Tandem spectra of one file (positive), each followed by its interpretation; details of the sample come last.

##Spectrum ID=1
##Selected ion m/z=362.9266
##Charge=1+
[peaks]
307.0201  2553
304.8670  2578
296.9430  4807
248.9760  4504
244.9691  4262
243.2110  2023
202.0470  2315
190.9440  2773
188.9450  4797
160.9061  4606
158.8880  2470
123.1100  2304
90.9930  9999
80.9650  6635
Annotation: Likely inorganic or metal-containing ion. It comes off at 6.3 min.

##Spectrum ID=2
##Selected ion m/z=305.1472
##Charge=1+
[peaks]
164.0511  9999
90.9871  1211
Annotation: The ion is C14H22N2NaO4+. This scan alone may not settle the call. It comes off at 6.3 min.

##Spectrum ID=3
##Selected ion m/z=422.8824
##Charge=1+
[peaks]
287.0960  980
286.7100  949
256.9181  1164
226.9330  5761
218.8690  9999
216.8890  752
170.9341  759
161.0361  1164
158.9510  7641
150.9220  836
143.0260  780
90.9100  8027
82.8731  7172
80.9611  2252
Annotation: Likely inorganic or metal-containing ion. It comes off at 6.3 min.

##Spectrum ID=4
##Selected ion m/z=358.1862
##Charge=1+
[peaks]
269.0970  1238
258.1490  466 "C16H20NO2+"
225.0730  418
202.0540  478
144.1481  5610
104.1090  654
99.0321  9999
80.9650  555
54.9641  596
Annotation: Best ion formula, uncertain: C17H28NO7+. This scan alone may not settle the call. It comes off at 6.3 min.

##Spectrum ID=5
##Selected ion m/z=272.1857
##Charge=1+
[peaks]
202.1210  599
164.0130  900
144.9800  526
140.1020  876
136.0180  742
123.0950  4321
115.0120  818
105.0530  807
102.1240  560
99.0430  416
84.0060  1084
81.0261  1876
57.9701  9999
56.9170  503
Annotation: Best ion formula, uncertain: C14H26NO4+. This scan alone may not settle the call. Some main peaks are unassigned, so the spectrum may be mixed. It comes off at 6.3 min.

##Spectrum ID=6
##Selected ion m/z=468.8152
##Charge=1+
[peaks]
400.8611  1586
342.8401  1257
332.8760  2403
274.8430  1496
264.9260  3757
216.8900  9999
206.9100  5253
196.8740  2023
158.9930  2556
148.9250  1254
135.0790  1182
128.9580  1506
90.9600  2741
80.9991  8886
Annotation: Likely inorganic or metal-containing ion. It comes off at 6.3 min.

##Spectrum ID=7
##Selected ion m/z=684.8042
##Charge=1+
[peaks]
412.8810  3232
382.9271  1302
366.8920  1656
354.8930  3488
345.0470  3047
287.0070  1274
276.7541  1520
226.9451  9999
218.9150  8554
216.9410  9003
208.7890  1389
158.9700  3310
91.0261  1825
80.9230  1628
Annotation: Likely inorganic or metal-containing ion. It comes off at 6.3 min.

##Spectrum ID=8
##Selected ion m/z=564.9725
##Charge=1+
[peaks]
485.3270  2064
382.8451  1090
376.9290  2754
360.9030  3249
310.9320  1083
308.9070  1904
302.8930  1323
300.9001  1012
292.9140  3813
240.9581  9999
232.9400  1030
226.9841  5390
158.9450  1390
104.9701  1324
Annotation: Likely inorganic or metal-containing ion. It comes off at 6.3 min.

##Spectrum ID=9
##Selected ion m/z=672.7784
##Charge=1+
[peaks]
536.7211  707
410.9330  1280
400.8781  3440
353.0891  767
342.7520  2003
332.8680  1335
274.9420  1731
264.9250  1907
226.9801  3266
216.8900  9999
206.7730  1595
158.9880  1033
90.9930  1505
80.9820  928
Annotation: Likely inorganic or metal-containing ion. It comes off at 6.3 min.

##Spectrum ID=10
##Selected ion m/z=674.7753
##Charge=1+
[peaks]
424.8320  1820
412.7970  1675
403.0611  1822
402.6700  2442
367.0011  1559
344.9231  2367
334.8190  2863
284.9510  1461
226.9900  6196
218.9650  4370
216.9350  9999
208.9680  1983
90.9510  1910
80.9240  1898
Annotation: Likely inorganic or metal-containing ion. It comes off at 6.3 min.

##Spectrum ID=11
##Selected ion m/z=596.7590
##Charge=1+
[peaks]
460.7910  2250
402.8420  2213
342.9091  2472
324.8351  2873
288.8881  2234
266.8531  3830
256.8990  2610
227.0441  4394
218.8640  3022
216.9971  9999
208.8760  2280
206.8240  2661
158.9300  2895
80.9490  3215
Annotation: Likely inorganic or metal-containing ion. It comes off at 6.3 min.

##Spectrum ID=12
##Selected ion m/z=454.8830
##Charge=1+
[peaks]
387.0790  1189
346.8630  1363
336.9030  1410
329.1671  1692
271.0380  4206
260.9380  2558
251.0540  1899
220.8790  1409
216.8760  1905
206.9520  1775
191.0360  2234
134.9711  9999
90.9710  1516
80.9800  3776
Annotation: Likely inorganic or metal-containing ion. It comes off at 6.3 min.

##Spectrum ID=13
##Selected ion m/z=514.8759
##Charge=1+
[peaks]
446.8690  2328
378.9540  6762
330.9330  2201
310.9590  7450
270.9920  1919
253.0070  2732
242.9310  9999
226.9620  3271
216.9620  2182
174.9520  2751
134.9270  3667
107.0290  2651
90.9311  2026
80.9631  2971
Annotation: Likely inorganic or metal-containing ion. It comes off at 6.3 min.

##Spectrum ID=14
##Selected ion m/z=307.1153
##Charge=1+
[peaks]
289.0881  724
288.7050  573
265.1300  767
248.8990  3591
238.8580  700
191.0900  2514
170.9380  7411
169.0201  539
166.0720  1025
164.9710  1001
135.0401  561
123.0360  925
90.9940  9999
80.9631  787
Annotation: No confident formula. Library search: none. It comes off at 6.3 min.

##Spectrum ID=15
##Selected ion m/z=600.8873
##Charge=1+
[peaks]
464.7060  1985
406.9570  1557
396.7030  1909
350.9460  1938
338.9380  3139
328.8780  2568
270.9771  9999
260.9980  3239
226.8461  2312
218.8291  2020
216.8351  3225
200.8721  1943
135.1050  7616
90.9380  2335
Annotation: Likely inorganic or metal-containing ion. It comes off at 6.3 min.

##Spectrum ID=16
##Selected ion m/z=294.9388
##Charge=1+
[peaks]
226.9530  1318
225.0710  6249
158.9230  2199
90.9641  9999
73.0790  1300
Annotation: Probably not a sample metabolite as such: salt cluster ion, C4O4F6Na3+. This scan alone may not settle the call. It comes off at 6.3 min.

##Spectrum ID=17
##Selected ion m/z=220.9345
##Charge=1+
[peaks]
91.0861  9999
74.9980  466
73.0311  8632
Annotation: Likely siloxane background ion. This scan alone may not settle the call. It comes off at 6.3 min.

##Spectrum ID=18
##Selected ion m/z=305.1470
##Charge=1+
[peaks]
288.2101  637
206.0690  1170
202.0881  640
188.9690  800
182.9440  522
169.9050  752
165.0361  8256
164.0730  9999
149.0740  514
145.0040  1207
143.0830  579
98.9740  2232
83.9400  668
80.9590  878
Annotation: The ion is C14H22N2NaO4+. This scan alone may not settle the call. Some main peaks are unassigned, so the spectrum may be mixed. It comes off at 6.3 min.

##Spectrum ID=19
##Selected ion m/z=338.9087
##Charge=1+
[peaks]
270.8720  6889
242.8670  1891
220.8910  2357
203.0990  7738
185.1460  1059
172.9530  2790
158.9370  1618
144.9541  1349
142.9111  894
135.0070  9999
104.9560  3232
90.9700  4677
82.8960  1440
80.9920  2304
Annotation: Likely inorganic or metal-containing ion. It comes off at 6.3 min.

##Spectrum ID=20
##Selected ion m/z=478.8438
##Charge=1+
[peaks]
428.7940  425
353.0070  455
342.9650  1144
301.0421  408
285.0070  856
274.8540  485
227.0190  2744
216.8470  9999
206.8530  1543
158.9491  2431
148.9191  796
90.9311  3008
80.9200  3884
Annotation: Likely inorganic or metal-containing ion. It comes off at 6.4 min.

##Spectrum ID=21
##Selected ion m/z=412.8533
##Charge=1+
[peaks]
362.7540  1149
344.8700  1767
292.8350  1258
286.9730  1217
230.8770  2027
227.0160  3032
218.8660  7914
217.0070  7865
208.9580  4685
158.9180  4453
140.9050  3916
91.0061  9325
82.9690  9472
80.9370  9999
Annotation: Likely inorganic or metal-containing ion. It comes off at 6.4 min.

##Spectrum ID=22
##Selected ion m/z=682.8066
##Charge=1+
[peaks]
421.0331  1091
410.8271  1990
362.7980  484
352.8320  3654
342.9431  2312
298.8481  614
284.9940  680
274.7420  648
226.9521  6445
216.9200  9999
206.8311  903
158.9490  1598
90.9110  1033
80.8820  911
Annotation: Likely inorganic or metal-containing ion. It comes off at 6.4 min.

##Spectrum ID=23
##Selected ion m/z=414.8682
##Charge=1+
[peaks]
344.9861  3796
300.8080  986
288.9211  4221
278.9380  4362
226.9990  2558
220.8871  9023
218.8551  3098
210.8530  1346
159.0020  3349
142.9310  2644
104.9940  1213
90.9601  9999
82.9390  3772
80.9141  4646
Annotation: Likely inorganic or metal-containing ion. It comes off at 6.4 min.

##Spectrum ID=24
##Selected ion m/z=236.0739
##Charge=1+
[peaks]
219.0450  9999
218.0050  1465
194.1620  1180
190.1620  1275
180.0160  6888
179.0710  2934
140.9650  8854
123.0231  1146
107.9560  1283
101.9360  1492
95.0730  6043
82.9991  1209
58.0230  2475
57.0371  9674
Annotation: Best ion formula, uncertain: C12H14NO2S+. It comes off at 6.4 min.

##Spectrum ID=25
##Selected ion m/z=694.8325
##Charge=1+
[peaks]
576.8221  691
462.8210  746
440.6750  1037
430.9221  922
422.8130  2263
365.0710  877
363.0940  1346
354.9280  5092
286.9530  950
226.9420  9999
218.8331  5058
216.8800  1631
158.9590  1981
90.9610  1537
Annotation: Likely inorganic or metal-containing ion. It comes off at 6.4 min.

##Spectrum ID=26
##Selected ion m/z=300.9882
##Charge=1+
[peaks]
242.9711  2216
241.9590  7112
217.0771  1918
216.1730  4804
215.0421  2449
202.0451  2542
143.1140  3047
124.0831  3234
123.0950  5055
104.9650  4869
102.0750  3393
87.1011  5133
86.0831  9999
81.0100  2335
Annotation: No confident formula. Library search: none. It comes off at 6.4 min.

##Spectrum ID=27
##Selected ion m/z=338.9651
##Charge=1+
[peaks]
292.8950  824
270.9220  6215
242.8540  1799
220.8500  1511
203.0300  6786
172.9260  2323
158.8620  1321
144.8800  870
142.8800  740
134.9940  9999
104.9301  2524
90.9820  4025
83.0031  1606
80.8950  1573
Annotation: Likely inorganic or metal-containing ion. It comes off at 6.4 min.

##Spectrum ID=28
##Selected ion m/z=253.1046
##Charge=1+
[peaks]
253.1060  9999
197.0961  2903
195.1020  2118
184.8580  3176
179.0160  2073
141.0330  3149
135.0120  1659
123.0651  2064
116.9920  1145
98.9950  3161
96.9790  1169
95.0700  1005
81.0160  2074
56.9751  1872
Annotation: No confident formula. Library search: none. It comes off at 6.4 min.

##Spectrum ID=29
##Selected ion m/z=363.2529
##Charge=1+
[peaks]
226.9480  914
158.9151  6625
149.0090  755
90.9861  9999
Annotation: Best ion formula, uncertain: C22H35O4+. Some main peaks are unassigned, so the spectrum may be mixed. It comes off at 6.4 min.

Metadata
Species: Homo sapiens
MS platform: Orbitrap Eclipse
Material: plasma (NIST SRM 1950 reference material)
Method: MS/MS in quadrupole linear ion trap
Title: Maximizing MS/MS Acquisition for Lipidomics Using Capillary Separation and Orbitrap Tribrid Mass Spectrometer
Tags: lipidomics, nanoLC, tribrid instrument
